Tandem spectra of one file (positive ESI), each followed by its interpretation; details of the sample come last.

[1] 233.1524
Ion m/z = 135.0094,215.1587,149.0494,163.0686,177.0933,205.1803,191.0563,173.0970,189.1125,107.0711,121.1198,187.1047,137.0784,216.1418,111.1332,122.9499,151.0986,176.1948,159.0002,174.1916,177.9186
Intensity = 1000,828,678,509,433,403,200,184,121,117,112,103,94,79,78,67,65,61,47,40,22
Composition C15H21O2+; not identified further. This scan alone may not settle the call. Much of the strong signal is not assigned to this ion. Elutes at 12.6 min.

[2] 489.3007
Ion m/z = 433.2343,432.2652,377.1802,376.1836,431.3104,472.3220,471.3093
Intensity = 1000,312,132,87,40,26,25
Tentative composition C29H44O4P+. The selected precursor is its M+2 isotope peak. Elutes at 12.7 min.

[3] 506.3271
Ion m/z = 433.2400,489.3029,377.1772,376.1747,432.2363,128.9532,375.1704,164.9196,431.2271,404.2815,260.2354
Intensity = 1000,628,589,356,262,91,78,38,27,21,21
Precursor loses NH3 to 489.3029. Formula candidates: C29H48NO4S+ 0.55; C23H49NNaO9+ 0.16. If C29H48NO4S+: fragments: 489.3029 C29H45O4S+, 433.2400 C25H37O4S+, 377.1772 C21H29O4S+. Elutes at 12.6 min.

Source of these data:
Organism or sample type: Homo sapiens
Instrument: LTQ Orbitrap Velos
Preparation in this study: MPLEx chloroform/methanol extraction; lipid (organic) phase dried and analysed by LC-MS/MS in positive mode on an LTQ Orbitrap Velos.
Material: Calu-3 2B4 cells
Treatment: icMERS-CoV infection
Method: lipidomics, positive mode
Time: 12 hours
Data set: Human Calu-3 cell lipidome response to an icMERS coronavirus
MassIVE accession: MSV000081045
